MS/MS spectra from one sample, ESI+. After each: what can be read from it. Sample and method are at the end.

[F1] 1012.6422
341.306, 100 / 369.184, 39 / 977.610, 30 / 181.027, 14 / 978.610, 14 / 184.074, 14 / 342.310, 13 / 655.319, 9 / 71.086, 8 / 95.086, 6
Losses from the precursor: H2O + NH3 to 977.610. Small ions: 95.086 C7H11+, 71.086 C5H11+. Retention time: 12.9 min.

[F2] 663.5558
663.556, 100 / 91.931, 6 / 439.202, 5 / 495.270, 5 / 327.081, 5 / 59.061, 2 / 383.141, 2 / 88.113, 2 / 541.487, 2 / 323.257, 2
Small ions: 88.113 C5H14N+, 59.061 C2H7N2+. Retention time: 12.8 min.

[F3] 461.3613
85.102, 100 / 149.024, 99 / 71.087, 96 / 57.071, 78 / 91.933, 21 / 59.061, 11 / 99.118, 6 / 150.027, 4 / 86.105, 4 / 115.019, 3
[M+H]+ of C29H48O4; a weak lead is CC(C)CCCCCCCCOC(=O)c1ccccc1C(=O)OCCCCCCCC(C)C or something close to it. Likely class: Benzene and substituted derivatives. Retention time: 12.9 min.
Structure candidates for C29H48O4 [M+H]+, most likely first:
11% CC(C)CCCCCCCCOC(=O)c1ccccc1C(=O)OCCCCCCCC(C)C
8% 1-O-decyl 2-O-undecyl benzene-1,2-dicarboxylate, CCCCCCCCCCCOC(=O)c1ccccc1C(=O)OCCCCCCCCCC
5% CC(C)CCCCCCCCCCOC(=O)c1ccccc1C(=O)OCCCCCC(C)C
4% 1-O-decyl 2-O-(9-methyldecyl) benzene-1,2-dicarboxylate, CCCCCCCCCCOC(=O)c1ccccc1C(=O)OCCCCCCCCC(C)C
3% 2-O-(8-methylnonyl) 1-O-undecyl benzene-1,2-dicarboxylate, CCCCCCCCCCCOC(=O)c1ccccc1C(=O)OCCCCCCCC(C)C
69% not listed
Annotated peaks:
149.024 C8H5O3+
99.118 C7H15+
85.102 C6H13+
71.087 C5H11+
57.071 C4H9+

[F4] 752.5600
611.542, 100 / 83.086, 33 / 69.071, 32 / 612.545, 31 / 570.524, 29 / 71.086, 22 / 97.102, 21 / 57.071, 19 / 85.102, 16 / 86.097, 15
Tentative composition C43H79NO7P+. Retention time: 12.9 min.
Annotated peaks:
611.542 C41H71O3+
97.102 C7H13+
86.097 C5H12N+
85.102 C6H13+
83.086 C6H11+
71.086 C5H11+
69.071 C5H9+
57.071 C4H9+

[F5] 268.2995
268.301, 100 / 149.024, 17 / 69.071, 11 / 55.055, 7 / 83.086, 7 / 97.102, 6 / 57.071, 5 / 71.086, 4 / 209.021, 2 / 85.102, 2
Composition C18H38N+; not identified further. Retention time: 12.9 min.
Annotated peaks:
268.301 precursor
97.102 C7H13+
85.102 C6H13+
83.086 C6H11+
71.086 C5H11+
69.071 C5H9+
57.071 C4H9+
55.055 C4H7+

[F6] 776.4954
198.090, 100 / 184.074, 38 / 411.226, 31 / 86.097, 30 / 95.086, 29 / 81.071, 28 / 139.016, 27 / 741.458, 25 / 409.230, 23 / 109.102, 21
Losses from the precursor: H2O + NH3 to 741.458. Small ions: 109.102 C8H13+, 95.086 C7H11+, 86.097 C5H12N+, 81.071 C6H9+. Retention time: 12.9 min.

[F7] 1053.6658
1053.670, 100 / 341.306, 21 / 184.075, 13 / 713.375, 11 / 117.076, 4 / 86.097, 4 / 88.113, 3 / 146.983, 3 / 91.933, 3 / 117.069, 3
Small ions: 88.113 C5H14N+, 86.097 C5H12N+. Retention time: 12.8 min.

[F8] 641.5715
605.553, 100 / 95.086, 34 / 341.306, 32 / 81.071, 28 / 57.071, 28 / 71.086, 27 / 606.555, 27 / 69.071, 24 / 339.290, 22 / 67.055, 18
Tentative composition C39H77O6+. Retention time: 12.8 min.
Annotated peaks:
605.553 C39H73O4+
341.306 C21H41O3+
339.290 C21H39O3+
95.086 C7H11+
81.071 C6H9+
71.086 C5H11+
69.071 C5H9+
67.055 C5H7+
57.071 C4H9+

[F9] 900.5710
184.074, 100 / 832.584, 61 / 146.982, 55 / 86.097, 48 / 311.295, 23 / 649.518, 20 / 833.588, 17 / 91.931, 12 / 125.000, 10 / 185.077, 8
Tentative composition C49H84NNaO10P+. Another ion of the same compound would help confirm this. Retention time: 12.8 min.
Annotated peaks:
311.295 C20H39O2+
146.982 C2H5NaO4P+
86.097 C5H12N+

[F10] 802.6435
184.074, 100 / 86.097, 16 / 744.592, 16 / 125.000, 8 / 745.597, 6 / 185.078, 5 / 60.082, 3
Tentatively the lipid SM 39:3;O3 (C44H85N2O7P, [M+NH4]+). Retention time: 12.9 min.
Annotated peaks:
744.592 C42H83NO7P+
86.097 C5H12N+

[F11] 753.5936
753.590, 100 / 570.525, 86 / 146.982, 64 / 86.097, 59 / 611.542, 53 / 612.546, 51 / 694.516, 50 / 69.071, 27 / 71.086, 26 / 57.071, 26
Likely the lipid SM 36:1;O2 (C41H83N2O6P, [M+Na]+). Retention time: 12.9 min.
Annotated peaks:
753.590 precursor
694.516 C38H74NNaO6P+
612.546 C35H76NNaO3P+
86.097 C5H12N+
71.086 C5H11+
69.071 C5H9+
57.071 C4H9+

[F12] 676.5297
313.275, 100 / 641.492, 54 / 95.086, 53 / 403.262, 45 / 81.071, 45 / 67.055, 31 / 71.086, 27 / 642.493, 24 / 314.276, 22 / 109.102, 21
Tentative formulas, best first: C37H75NO7P+, score 0.70. If right, neutral C37H74NO7P, [M+H]+. Assuming C37H75NO7P+: main product ions: 641.492 C37H70O6P+, 403.262 C21H40O5P+, 313.275 C19H37O3+, 109.102 C8H13+, 95.086 C7H11+, 81.071 C6H9+, 71.086 C5H11+, 67.055 C5H7+. Retention time: 12.8 min.

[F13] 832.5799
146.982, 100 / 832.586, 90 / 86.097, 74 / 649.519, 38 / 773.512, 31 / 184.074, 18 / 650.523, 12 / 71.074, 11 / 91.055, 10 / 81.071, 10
Tentative composition C46H84NNaO8P+. Likely class: Glycerophospholipids. Retention time: 12.9 min.
Annotated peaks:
832.586 precursor
773.512 C43H75NaO8P+
146.982 C2H5NaO4P+
91.055 C7H7+
86.097 C5H12N+
81.071 C6H9+

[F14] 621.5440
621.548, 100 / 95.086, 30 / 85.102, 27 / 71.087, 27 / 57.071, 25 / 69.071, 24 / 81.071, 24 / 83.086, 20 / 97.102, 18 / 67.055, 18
Tentative composition C39H73O5+. Retention time: 12.9 min.
Annotated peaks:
621.548 precursor
97.102 C7H13+
95.086 C7H11+
85.102 C6H13+
83.086 C6H11+
81.071 C6H9+
71.087 C5H11+
69.071 C5H9+
67.055 C5H7+
57.071 C4H9+

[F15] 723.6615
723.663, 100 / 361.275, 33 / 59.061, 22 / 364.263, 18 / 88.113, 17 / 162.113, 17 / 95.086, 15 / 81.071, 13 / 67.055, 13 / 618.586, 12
Tentative formulas, best first: C44H87N2O5+, score 0.14. Small ions: 95.086 C7H11+, 88.113 C5H14N+, 81.071 C6H9+, 67.055 C5H7+, 59.061 C2H7N2+. Retention time: 12.9 min.

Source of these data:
Species: Homo sapiens
Acquired on: Q-Exactive
Preparation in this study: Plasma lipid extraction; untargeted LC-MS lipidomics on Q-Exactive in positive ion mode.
Material: plasma
Clinical group: normal control
Method: positive mode LC-MS, Q-Exactive
Data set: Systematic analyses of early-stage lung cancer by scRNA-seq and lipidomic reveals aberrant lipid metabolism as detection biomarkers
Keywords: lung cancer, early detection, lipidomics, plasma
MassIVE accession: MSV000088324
